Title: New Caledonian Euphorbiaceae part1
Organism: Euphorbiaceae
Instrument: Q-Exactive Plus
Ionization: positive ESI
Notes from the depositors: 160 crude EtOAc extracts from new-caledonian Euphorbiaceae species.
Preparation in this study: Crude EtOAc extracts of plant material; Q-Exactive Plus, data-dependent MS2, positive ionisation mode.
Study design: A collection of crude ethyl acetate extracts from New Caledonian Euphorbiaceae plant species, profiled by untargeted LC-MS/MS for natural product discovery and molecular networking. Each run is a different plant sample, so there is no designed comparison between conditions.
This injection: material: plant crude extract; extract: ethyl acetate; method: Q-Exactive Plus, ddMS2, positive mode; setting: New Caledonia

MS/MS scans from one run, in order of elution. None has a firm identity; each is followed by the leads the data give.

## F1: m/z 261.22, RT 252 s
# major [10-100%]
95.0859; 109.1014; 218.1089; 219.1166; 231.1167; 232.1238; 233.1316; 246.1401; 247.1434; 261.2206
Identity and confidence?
Small ions: 109.1014 C8H13+, 95.0859 C7H11+. Formula: undetermined. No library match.

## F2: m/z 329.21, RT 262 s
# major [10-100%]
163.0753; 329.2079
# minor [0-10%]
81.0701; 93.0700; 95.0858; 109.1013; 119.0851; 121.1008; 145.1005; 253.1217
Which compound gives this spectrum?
Small ions: 119.0851 C9H11+, 109.1013 C8H13+, 95.0858 C7H11+, 93.0700 C7H9+, 81.0701 C6H9+. Formula: undetermined. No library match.

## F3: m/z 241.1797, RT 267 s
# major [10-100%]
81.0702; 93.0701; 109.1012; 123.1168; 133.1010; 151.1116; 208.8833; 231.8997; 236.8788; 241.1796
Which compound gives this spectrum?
Small ions: 151.1116 C10H15O+, 123.1168 C9H15+, 109.1012 C8H13+, 93.0701 C7H9+, 81.0702 C6H9+. Formula: undetermined. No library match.

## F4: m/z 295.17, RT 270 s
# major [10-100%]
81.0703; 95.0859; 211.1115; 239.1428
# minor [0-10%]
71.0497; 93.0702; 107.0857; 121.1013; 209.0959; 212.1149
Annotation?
Small ions: 107.0857 C8H11+, 95.0859 C7H11+, 93.0702 C7H9+, 81.0703 C6H9+, 71.0497 C4H7O+. Formula: undetermined. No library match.

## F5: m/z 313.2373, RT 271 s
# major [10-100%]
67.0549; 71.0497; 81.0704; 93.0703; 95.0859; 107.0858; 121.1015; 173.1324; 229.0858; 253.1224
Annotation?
Small ions: 107.0858 C8H11+, 95.0859 C7H11+, 93.0703 C7H9+, 81.0704 C6H9+, 71.0497 C4H7O+, 67.0549 C5H7+. Formula: undetermined. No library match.

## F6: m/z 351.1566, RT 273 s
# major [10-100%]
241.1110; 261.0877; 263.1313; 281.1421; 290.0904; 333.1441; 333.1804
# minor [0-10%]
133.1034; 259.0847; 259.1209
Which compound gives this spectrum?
Formula: undetermined. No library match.

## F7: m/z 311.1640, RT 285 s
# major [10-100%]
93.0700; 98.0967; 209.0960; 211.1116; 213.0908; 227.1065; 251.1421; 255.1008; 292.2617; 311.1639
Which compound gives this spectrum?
Small ions: 98.0967 C6H12N+, 93.0700 C7H9+. Formula: undetermined. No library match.

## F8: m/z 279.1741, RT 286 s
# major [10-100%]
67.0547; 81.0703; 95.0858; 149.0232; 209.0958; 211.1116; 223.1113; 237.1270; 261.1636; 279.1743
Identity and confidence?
Small ions: 95.0858 C7H11+, 81.0703 C6H9+, 67.0547 C5H7+. Formula: undetermined. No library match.

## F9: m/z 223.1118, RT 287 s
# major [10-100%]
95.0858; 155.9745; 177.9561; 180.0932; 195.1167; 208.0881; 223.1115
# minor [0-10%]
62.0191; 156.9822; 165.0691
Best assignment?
Formula: undetermined. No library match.

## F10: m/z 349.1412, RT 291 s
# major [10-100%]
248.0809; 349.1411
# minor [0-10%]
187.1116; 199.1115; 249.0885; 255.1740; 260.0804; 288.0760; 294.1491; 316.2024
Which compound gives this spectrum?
Formula: undetermined. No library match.

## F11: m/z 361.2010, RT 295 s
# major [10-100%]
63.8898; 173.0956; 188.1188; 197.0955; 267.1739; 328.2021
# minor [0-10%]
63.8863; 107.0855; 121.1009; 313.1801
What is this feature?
Small ions: 107.0855 C8H11+. Formula: undetermined. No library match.

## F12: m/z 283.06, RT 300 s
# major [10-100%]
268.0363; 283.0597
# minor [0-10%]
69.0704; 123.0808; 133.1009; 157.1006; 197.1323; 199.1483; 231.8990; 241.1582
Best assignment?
Small ions: 123.0808 C8H11O+, 69.0704 C5H9+. Formula: undetermined. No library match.

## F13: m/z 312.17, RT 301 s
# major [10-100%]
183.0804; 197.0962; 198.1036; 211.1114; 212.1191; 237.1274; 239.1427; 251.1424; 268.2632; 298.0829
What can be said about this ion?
Formula: undetermined. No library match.

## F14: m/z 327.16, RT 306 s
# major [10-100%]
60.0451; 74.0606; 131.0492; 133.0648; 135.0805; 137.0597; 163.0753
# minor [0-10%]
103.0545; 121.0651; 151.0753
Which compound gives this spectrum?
Small ions: 135.0805 C9H11O+, 121.0651 C8H9O+, 103.0545 C8H7+, 74.0606 C3H8NO+, 60.0451 C2H6NO+. Formula: undetermined. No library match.

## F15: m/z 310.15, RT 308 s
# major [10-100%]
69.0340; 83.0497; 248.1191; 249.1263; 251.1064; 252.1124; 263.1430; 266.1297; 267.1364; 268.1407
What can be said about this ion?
Small ions: 83.0497 C5H7O+, 69.0340 C4H5O+. Formula: undetermined. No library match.

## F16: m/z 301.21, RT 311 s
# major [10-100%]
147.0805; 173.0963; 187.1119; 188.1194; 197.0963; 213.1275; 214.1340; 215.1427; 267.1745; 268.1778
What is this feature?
Formula: undetermined. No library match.

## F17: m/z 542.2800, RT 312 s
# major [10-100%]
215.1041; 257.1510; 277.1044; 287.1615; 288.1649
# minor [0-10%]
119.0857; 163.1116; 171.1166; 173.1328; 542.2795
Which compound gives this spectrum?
C29H42NaO8+; most likely C29H42O8 as [M+Na]+. No structure assigned. The selected precursor is its M+1 isotope peak. Confidence 0.80.

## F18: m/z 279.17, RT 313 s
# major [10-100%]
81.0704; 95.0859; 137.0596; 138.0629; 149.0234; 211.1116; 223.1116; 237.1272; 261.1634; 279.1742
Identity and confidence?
Small ions: 95.0859 C7H11+, 81.0704 C6H9+. Formula: undetermined. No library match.

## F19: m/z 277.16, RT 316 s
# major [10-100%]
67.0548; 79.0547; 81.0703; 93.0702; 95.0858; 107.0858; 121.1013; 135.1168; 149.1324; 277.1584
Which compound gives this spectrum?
Small ions: 149.1324 C11H17+, 107.0858 C8H11+, 95.0858 C7H11+, 93.0702 C7H9+, 81.0703 C6H9+, 79.0547 C6H7+, 67.0548 C5H7+. Formula: undetermined. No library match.

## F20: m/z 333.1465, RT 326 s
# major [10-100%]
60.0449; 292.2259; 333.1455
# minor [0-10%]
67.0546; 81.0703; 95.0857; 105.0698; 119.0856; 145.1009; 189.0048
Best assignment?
Small ions: 145.1009 C11H13+, 119.0856 C9H11+, 105.0698 C8H9+, 95.0857 C7H11+, 81.0703 C6H9+, 67.0546 C5H7+, 60.0449 C2H6NO+. Formula: undetermined. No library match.

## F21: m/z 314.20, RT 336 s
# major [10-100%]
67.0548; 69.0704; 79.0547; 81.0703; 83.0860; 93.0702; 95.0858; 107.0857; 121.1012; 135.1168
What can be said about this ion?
Small ions: 107.0857 C8H11+, 95.0858 C7H11+, 93.0702 C7H9+, 83.0860 C6H11+, 81.0703 C6H9+, 79.0547 C6H7+, 69.0704 C5H9+, 67.0548 C5H7+. Formula: undetermined. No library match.

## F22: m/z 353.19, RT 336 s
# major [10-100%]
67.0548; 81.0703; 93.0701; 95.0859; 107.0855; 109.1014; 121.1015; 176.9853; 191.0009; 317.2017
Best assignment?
Small ions: 109.1014 C8H13+, 107.0855 C8H11+, 95.0859 C7H11+, 93.0701 C7H9+, 81.0703 C6H9+, 67.0548 C5H7+. Formula: undetermined. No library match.

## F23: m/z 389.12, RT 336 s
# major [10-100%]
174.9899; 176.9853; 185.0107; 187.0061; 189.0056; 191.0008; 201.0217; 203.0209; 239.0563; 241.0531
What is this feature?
Probably not a sample metabolite as such: calcium adduct ion, CaC12H26N2O8Na+. Confidence 0.72.

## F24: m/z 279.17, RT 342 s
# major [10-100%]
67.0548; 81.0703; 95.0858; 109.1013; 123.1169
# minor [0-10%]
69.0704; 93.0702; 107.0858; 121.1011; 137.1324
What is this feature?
Small ions: 137.1324 C10H17+, 123.1169 C9H15+, 109.1013 C8H13+, 107.0858 C8H11+, 95.0858 C7H11+, 93.0702 C7H9+, 81.0703 C6H9+, 69.0704 C5H9+, 67.0548 C5H7+. Formula: undetermined. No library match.

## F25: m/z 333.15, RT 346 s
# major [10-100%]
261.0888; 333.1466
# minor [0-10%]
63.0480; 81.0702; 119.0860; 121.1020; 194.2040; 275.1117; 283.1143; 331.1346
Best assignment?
Small ions: 119.0860 C9H11+, 81.0702 C6H9+. Formula: undetermined. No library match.

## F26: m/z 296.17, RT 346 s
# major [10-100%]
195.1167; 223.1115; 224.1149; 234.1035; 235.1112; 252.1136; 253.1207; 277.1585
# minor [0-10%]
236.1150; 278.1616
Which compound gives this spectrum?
Formula: undetermined. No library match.

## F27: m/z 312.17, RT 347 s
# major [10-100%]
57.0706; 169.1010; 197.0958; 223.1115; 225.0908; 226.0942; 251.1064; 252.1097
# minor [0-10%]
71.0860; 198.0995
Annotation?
Small ions: 169.1010 C13H13+, 71.0860 C5H11+, 57.0706 C4H9+. Formula: undetermined. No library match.

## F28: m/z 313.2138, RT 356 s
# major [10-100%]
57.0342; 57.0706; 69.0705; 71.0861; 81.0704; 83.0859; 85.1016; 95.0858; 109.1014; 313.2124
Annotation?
Small ions: 109.1014 C8H13+, 95.0858 C7H11+, 85.1016 C6H13+, 83.0859 C6H11+, 81.0704 C6H9+, 71.0861 C5H11+, 69.0705 C5H9+, 57.0706 C4H9+, 57.0342 C3H5O+. Formula: undetermined. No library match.

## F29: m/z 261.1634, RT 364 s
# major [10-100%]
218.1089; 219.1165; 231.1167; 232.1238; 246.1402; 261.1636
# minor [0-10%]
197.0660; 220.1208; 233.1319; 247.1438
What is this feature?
Formula: undetermined. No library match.

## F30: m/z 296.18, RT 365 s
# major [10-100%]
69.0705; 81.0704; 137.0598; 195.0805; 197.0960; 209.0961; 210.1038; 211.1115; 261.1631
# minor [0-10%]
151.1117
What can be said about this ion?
Small ions: 151.1117 C10H15O+, 81.0704 C6H9+, 69.0705 C5H9+. Formula: undetermined. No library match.

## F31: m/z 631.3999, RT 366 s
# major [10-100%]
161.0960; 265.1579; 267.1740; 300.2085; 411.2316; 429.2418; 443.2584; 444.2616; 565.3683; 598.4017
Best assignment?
Formula: undetermined. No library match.

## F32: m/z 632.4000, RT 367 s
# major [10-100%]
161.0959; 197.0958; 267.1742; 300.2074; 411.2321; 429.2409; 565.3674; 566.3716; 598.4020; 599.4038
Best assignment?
Formula: undetermined. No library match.

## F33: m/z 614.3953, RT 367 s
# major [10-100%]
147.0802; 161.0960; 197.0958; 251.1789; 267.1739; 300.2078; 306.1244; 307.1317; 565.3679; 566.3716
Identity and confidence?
Formula: undetermined. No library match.

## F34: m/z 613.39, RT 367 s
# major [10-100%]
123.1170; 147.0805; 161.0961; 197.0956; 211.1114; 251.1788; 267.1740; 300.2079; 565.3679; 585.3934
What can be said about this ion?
Small ions: 123.1170 C9H15+. Formula: undetermined. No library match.
